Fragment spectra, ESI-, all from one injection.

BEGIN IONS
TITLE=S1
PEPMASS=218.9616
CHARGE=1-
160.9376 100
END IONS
Composition C8H5Cl2O3-; not identified further. A better scan would help confirm this. Some main peaks are unassigned, so the spectrum may be mixed. Elutes at 1677 s. CE 35.

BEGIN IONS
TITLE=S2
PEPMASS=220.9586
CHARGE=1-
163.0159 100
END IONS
Composition C8H5Cl2O3-; not identified further. What was isolated is the M+2 isotope of that ion. Elutes at 1678 s. CE 35.

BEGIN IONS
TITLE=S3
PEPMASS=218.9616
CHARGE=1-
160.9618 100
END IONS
Tentative composition C8H5Cl2O3-. Some main peaks are unassigned, so the spectrum may be mixed. Elutes at 1679 s. CE 35.

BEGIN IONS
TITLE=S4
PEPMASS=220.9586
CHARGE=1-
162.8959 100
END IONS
Tentative composition C8H5Cl2O3-. What was isolated is the M+2 isotope of that ion. Elutes at 1679 s. CE 35.

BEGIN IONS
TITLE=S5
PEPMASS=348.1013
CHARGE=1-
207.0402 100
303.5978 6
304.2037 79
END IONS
[M-H]- of C16H19N3O4S; a weak lead is Ampicillin, CC1(C)SC2C(NC(=O)C(N)c3ccccc3)C(=O)N2C1C(=O)O or something close to it. A better scan would help confirm this. (p = 0.68). Elutes at 1681 s. CE 35.
Possible structures for C16H19N3O4S [M-H]- (probability): 0.68 Ampicillin, CC1(C)SC2C(NC(=O)C(N)c3ccccc3)C(=O)N2C1C(=O)O | 0.03 Penicillin T, CC1(C)SC2C(NC(=O)Cc3ccc(N)cc3)C(=O)N2C1C(=O)O | 0.29 not listed
Peak assignments: 207.0402 C9H7N2O4-

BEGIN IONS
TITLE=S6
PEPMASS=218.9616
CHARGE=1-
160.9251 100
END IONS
Tentative composition C8H5Cl2O3-. Some main peaks are unassigned, so the spectrum may be mixed. Elutes at 1681 s. CE 35.

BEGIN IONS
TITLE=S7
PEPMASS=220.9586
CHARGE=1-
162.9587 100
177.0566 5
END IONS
Composition C8H5Cl2O3-; not identified further. What was isolated is the M+2 isotope of that ion. Elutes at 1681 s. CE 35.

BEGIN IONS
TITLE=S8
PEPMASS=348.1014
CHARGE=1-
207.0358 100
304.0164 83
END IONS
[M-H]- of C16H19N3O4S; a weak lead is Ampicillin, CC1(C)SC2C(NC(=O)C(N)c3ccccc3)C(=O)N2C1C(=O)O or something close to it. A better scan would help confirm this. (p = 0.68). Elutes at 1682 s. CE 35.
Possible structures for C16H19N3O4S [M-H]- (probability): 0.68 Ampicillin, CC1(C)SC2C(NC(=O)C(N)c3ccccc3)C(=O)N2C1C(=O)O | 0.03 Penicillin T, CC1(C)SC2C(NC(=O)Cc3ccc(N)cc3)C(=O)N2C1C(=O)O | 0.29 not listed

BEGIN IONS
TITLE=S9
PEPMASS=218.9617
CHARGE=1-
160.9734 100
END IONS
Tentative composition C8H5Cl2O3-. A better scan would help confirm this. Some main peaks are unassigned, so the spectrum may be mixed. Elutes at 1683 s. CE 35.

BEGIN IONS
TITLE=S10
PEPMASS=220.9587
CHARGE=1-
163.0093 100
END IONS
Composition C8H5Cl2O3-; not identified further. What was isolated is the M+2 isotope of that ion. Elutes at 1683 s. CE 35.

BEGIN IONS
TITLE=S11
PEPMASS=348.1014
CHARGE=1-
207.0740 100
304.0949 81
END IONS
[M-H]- of C16H19N3O4S; a weak lead is Ampicillin, CC1(C)SC2C(NC(=O)C(N)c3ccccc3)C(=O)N2C1C(=O)O or something close to it. A better scan would help confirm this. (p = 0.56). Elutes at 1684 s. CE 35.
Possible structures for C16H19N3O4S [M-H]- (probability): 0.56 Ampicillin, CC1(C)SC2C(NC(=O)C(N)c3ccccc3)C(=O)N2C1C(=O)O | 0.06 CC1(C)SC2CN(NC(=O)Cc3ccccc3)C(=O)N2C1C(=O)O | 0.06 Penicillin T, CC1(C)SC2C(NC(=O)Cc3ccc(N)cc3)C(=O)N2C1C(=O)O | 0.04 cephradine, CC1=C(C(=O)O)N2C(=O)C(NC(=O)C(N)C3=CCC=CC3)C2SC1 | 0.28 not listed

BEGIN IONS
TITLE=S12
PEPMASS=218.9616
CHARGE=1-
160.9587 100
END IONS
Composition C8H5Cl2O3-; not identified further. Some main peaks are unassigned, so the spectrum may be mixed. Elutes at 1684 s. CE 35.

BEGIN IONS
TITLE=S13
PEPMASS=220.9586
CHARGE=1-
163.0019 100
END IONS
Composition C8H5Cl2O3-; not identified further. What was isolated is the M+2 isotope of that ion. Elutes at 1685 s. CE 35.

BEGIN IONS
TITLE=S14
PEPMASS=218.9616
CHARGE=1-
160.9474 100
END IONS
Tentative composition C8H5Cl2O3-. Some main peaks are unassigned, so the spectrum may be mixed. Elutes at 1686 s. CE 35.

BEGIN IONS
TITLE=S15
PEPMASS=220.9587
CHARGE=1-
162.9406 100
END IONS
Tentative composition C8H5Cl2O3-. What was isolated is the M+2 isotope of that ion. Elutes at 1686 s. CE 35.

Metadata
Listed for the study as a whole: Jatropha curcas, blank sample
Instrument: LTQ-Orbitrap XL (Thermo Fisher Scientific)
Sample: organism: Jatropha curcas; isolate: KDRI2022_SE15_JC0002; tissue: fruit; dev stage: stage 2
Title: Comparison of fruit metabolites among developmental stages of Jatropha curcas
